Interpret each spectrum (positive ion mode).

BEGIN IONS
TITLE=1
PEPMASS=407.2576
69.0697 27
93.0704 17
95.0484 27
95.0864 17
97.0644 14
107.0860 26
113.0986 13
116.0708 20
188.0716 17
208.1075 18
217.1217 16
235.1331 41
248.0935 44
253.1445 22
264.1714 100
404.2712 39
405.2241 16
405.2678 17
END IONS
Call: Small ions: 116.0708 C5H10NO2+, 107.0860 C8H11+, 95.0864 C7H11+, 93.0704 C7H9+, 69.0697 C5H9+. Candidate ion formulas, none certain: C22H35N2O5+ (73% of fragment height). Observed at 26.8 min.

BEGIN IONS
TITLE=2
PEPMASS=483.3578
57.0340 3
59.0490 93 C3H7O+
73.0650 11 C4H9O+
87.0805 5 C5H11O+
89.0600 4 C4H9O2+ (piece *COC(C)CO)
95.0490 5 C6H7O+
99.0807 17 C6H11O+
101.0966 9 C6H13O+
103.0755 6 C5H11O2+ (piece *C(C)OCC(C)O)
115.0761 11 C6H11O2+
117.0913 100 C6H13O2+
118.0945 8
174.0555 8
175.1341 4 C9H19O3+
233.1734 4
256.0577 13
260.1268 4
305.1265 5
END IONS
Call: [M+H]+ of C24H50O9, probably PPG (8), CC(O)COC(C)COC(C)COC(C)COC(C)COC(C)COC(C)COC(C)CO. Likely class: Organooxygen compounds. Estimated probability 0.77. Observed at 26.5 min.
Structure candidates for C24H50O9 [M+H]+, most likely first: PPG (8), CC(O)COC(C)COC(C)COC(C)COC(C)COC(C)COC(C)COC(C)CO 0.77; CC(O)COCC(C)OC(C)(C)OC(C)COCC(C)OC(C)(C)OC(C)COCC(C)O 0.04; something else 0.19

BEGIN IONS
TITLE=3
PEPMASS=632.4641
59.0492 39 C3H7O+
89.0597 47 C4H9O2+
95.0489 25 C6H7O+
99.0803 15 C6H11O+
103.0754 100 C5H11O2+
115.0754 19 C6H11O2+
117.0909 65 C6H13O2+
128.1077 15
133.0860 20 C6H13O3+
147.1023 27 C7H15O3+
156.1019 32 C8H14NO2+
161.1180 23 C8H17O3+
241.1912 84
242.1957 16
275.1755 24
323.1821 24
328.1149 19
388.2595 16
END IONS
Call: Tentative composition C30H66NO12+. This ion alone may not settle the call. Estimated probability 0.81. Observed at 26.0 min.

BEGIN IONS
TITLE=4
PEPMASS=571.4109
59.0491 60 C3H7O+
85.0653 7 C5H9O+
87.0443 7 C4H7O2+
87.0810 8 C5H11O+
89.0595 23 C4H9O2+
95.0493 21 C6H7O+
99.0803 12 C6H11O+
101.0606 14 C5H9O2+
103.0755 100 C5H11O2+
104.0788 10
113.0596 8 C6H9O2+
115.0751 10 C6H11O2+
117.0911 46 C6H13O2+
147.1025 11 C7H15O3+
161.1173 9 C8H17O3+
219.1585 8 C11H23O4+
274.2748 17
323.1824 10
END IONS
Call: Likely formula C28H58O11 ([M+H]+, ion C28H59O11+). Estimated probability 0.76. Observed at 26.1 min.

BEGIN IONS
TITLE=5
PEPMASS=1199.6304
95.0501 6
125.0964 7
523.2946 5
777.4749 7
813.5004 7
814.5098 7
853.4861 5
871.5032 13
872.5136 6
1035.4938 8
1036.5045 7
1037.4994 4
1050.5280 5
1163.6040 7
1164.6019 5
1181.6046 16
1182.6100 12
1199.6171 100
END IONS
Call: Neutral losses: H2O to 1181.6046, 2 H2O to 1163.6040. Small ions: 95.0501 C6H7O+. Observed at 25.3 min.

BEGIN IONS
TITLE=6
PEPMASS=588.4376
59.0492 47 C3H7O+
89.0596 23 C4H9O2+
95.0492 25 C6H7O+
99.0803 21 C6H11O+
101.0600 19 C5H9O2+
101.0962 7 C6H13O+
103.0754 100 C5H11O2+
104.0790 6
113.0595 8 C6H9O2+
115.0752 15 C6H11O2+
117.0911 94 C6H13O2+
147.1020 9 C7H15O3+
161.1180 27 C8H17O3+
175.1324 13 C9H19O3+
181.1231 7 C11H17O2+
219.1599 23 C11H23O4+
265.1797 8 C16H25O3+
323.1837 12 C18H27O5+
END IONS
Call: Likely formula C28H58O11 ([M+NH4]+, ion C28H62NO11+). Likely class: Organooxygen compounds. Estimated probability 0.89. Observed at 26.1 min.
Structure candidates for C28H58O11 [M+NH4]+, most likely first: CC(CO)OCC(C)OCC(C)OCC(C)OCC(C)OCC(C)OCC(C)OCC(C)OCCOCCO (in silico) 0.15; CC(O)COC(C)COC(C)COC(C)COC(C)COC(C)COC(C)COC(C)COCCOCCO (in silico) 0.04; COCC(O)COC(C)COC(C)COC(C)COC(C)COC(C)COC(C)COC(C)COC(C)CO 0.04; something else 0.77

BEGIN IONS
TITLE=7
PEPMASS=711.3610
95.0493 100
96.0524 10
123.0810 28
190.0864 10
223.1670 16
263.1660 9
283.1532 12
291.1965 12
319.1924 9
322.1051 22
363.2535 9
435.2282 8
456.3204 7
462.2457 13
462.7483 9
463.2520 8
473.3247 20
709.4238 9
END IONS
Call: Small ions: 123.0810 C8H11O+. Observed at 25.5 min.

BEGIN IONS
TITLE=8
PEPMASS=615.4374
59.0487 71 C3H7O+
85.0649 14 C5H9O+
89.0596 78 C4H9O2+
95.0495 27 C6H7O+
99.0804 24 C6H11O+
101.0598 24 C5H9O2+
103.0757 100 C5H11O2+
115.0748 32 C6H11O2+
117.0914 61 C6H13O2+
133.0857 16 C6H13O3+
147.1028 20 C7H15O3+
161.1180 19 C8H17O3+
175.1334 19 C9H19O3+
205.1441 15 C10H21O4+
265.1808 38 C16H25O3+
323.1832 54 C18H27O5+
326.1507 14
327.1555 17
END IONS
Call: Likely formula C30H62O12 ([M+H]+, ion C30H63O12+). Estimated probability 0.77. Observed at 26.0 min.

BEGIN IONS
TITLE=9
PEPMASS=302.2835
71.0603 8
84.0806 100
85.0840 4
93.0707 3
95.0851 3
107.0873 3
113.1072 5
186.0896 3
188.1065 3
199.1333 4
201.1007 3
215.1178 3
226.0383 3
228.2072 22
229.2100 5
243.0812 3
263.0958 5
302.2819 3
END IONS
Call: Small ions: 84.0806 C5H10N+, 71.0603 C3H7N2+. Often a marker: 84.0806 (lysine or pipecolate immonium); isomers are possible. Candidate ion formulas, none certain: C16H36N3O2+ (47% of fragment height). Observed at 25.4 min.

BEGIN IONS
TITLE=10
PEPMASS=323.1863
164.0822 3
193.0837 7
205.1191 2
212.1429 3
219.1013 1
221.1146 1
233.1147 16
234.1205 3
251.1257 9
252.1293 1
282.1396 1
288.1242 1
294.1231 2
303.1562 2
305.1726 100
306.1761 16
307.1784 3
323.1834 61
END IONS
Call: Neutral losses: H2O to 305.1726. Candidate ion formulas, none certain: C16H28NaO5+ (63% of fragment height); C13H27N2O7+ (63% of fragment height). Observed at 25.9 min.

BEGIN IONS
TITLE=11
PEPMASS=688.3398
95.0493 100 C6H7O+
96.0516 8
239.0537 6 C11H11O6+
253.1431 6 C14H21O4+
266.1738 6 C15H24NO3+
306.1338 8 C16H20NO5+
323.1833 9 C18H27O5+
426.2286 9 C25H32NO5+
435.2328 11
435.7346 8
444.2369 8 C25H34NO6+
444.7413 9
453.2437 30
453.7446 14
473.3303 7
525.2383 10 C29H35NO8+•
685.4498 7
686.4561 8
END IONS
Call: Tentative composition C36H50NO12+. Estimated probability 0.60. Observed at 25.9 min.

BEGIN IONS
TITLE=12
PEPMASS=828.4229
95.0492 19 C6H7O+
99.0810 3 C6H11O+
125.0967 4 C8H13O+
143.1052 4
189.1272 3 C13H17O+
204.0858 8
217.1238 4 C14H17O2+
223.1701 4 C14H23O2+
235.1329 7 C14H19O3+
253.1431 6 C14H21O4+
299.1733 3 C15H25NO5+•
414.0855 4
473.3297 3
530.1375 8 C24H27NaO12+•
530.2332 4
567.1521 7 C23H30NNaO14+•
826.5019 4
828.4147 100 precursor
END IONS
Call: Tentative composition C42H63NNaO14+. This ion alone may not settle the call. Estimated probability 0.70. Observed at 25.7 min.

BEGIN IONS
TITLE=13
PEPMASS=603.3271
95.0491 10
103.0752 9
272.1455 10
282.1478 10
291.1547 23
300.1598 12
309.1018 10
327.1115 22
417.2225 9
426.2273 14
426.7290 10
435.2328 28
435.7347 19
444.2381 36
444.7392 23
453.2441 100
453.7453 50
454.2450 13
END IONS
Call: Not annotated. Observed at 26.7 min.

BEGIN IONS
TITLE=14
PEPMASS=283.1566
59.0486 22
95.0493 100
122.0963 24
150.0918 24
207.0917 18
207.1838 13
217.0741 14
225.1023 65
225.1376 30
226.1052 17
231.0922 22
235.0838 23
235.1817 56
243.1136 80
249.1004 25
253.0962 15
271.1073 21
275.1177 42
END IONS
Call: Likely metal adduct ion. Estimated probability 0.59. Observed at 26.7 min.

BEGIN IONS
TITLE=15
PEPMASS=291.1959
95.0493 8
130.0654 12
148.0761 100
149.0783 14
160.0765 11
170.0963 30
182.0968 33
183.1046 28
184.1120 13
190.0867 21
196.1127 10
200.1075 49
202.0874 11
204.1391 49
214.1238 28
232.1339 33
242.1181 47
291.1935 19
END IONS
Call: No annotation. Observed at 25.4 min.

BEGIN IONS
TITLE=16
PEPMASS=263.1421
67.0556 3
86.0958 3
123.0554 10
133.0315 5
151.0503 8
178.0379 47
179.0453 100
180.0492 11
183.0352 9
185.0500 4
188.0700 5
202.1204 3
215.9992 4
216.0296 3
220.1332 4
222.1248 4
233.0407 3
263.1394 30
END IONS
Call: Likely metal adduct ion. Estimated probability 0.55. Observed at 25.3 min.

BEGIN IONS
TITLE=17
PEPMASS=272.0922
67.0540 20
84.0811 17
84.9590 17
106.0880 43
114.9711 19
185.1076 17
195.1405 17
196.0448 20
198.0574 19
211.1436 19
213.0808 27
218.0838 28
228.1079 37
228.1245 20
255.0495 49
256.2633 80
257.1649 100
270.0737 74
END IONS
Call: Small ions: 84.0811 C5H10N+, 67.0540 C5H7+. Often a marker: 84.0811 (lysine or pipecolate immonium); isomers are possible. Observed at 26.3 min.

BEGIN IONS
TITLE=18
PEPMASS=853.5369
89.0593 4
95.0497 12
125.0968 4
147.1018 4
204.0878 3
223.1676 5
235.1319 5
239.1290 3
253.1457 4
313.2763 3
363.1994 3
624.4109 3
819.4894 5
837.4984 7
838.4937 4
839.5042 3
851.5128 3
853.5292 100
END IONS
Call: Small ions: 125.0968 C8H13O+, 95.0497 C6H7O+, 89.0593 C4H9O2+. Often a marker: 89.0593 (polyethylene glycol unit); isomers are possible. Observed at 25.5 min.

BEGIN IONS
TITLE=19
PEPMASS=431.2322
69.0333 42 C4H5O+
71.0854 100 C5H11+
85.0288 31 C4H5O2+
85.1016 96 C6H13+
86.1043 8
89.0603 15 C4H9O2+
97.0287 70 C5H5O2+
99.0442 24 C5H7O2+
101.0234 17 C4H5O3+
103.0751 8 C5H11O2+
127.0389 54 C6H7O3+
145.0506 9 C6H9O4+
187.1709 10
279.0896 9
288.2325 14
309.1019 9
313.1992 14 C17H29O5+ (loss of C4H6O4)
349.1325 10
END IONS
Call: Tentative composition C21H35O9+. Estimated probability 0.51. Observed at 25.6 min.

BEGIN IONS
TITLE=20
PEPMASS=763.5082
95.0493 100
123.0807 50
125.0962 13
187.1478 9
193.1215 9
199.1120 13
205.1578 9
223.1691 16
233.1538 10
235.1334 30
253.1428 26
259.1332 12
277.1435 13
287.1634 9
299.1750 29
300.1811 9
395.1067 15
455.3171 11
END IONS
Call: Unassigned. Observed at 25.5 min.

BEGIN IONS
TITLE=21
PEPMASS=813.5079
95.0499 23 C6H7O+
125.0965 61 C8H13O+
217.1237 21 C14H17O2+
223.1690 21 C14H23O2+
235.1331 76 C14H19O3+
239.1285 18 C13H19O4+
247.1332 25 C15H19O3+
253.1435 100 C14H21O4+
254.1483 17
271.1534 14 C14H23O5+
369.2070 21 C23H29O4+
387.2166 22 C23H31O5+
405.2272 28 C23H33O6+
469.2591 22
487.2696 26
505.2781 17 C28H41O8+
581.3472 14
599.3611 13 C28H55O13+
END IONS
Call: Likely formula C43H72O14 ([M+H]+, ion C43H73O14+). Estimated probability 0.77. Observed at 25.3 min.

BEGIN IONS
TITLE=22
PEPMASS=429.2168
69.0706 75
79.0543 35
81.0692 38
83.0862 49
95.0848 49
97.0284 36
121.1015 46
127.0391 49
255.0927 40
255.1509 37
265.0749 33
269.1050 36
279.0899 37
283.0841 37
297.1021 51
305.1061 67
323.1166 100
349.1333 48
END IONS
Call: Small ions: 121.1015 C9H13+, 83.0862 C6H11+, 79.0543 C6H7+, 69.0706 C5H9+. Candidate ion formulas, none certain: C22H29N4O5+ (95% of fragment height). Observed at 25.2 min.

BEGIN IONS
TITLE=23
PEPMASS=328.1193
59.0493 14 C3H7O+
69.0696 15 C5H9+
86.0962 17 C5H12N+
91.0544 43 C7H7+
95.0487 18 C6H7O+
114.0555 36 C5H8NO2+
182.0812 16 C9H12NO3+ (loss of C7H7NaO2)
182.1180 57 C10H16NO2+ (loss of C6H3NaO3)
212.1433 67
215.1170 14
235.0848 19 C12H13NO4+•
264.1263 16
282.1380 21
293.1269 18
294.1248 39
300.1478 37
318.1598 14
326.2124 100
END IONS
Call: The ion is C16H19NNaO5+. This ion alone may not settle the call. Estimated probability 0.93. Observed at 25.9 min.

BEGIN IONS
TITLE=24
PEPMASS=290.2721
74.0599 9 C3H8NO+
79.0546 2
88.0756 7 C4H10NO+
106.0865 3
110.0604 3
118.0870 6 C5H12NO2+ (loss of C11H24O)
122.0809 4 C4H12NO3+ (loss of C12H24)
207.0307 3
227.0831 3
242.2483 100 C15H32NO+ (loss of CH4O2)
243.2521 13
244.2530 2
256.0839 4
271.1093 10
272.1098 5
272.2585 5 C16H34NO2+ (loss of H2O)
288.2895 6
290.2696 52 precursor
END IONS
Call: Likely formula C16H35NO3 ([M+H]+, ion C16H36NO3+). Likely class: Organonitrogen compounds. Estimated probability 0.77. Observed at 26.6 min.
Structure candidates for C16H35NO3 [M+H]+, most likely first: N,N-bis(2-hydroxyethyl)dodecan-1-amine oxide, CCCCCCCCCCCC[N+]([O-])(CCO)CCO 0.46; something else 0.54

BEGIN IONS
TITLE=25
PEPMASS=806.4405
95.0494 2
126.0553 12 C6H8NO2+
138.0552 10 C7H8NO2+
144.0650 2
168.0661 8 C8H10NO3+
186.0764 22 C8H12NO4+
187.0800 2
204.0871 100 C8H14NO5+
205.0906 10
206.0906 1
267.0871 3
END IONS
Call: Tentative composition C42H64NO14+. Estimated probability 0.72. Observed at 25.7 min.

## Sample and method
Organism or sample type: Nocardia
MS platform: maXis
Preparation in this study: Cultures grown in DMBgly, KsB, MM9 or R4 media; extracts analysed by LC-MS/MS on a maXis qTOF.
Strain: IFM0406
Medium: MM9
Study: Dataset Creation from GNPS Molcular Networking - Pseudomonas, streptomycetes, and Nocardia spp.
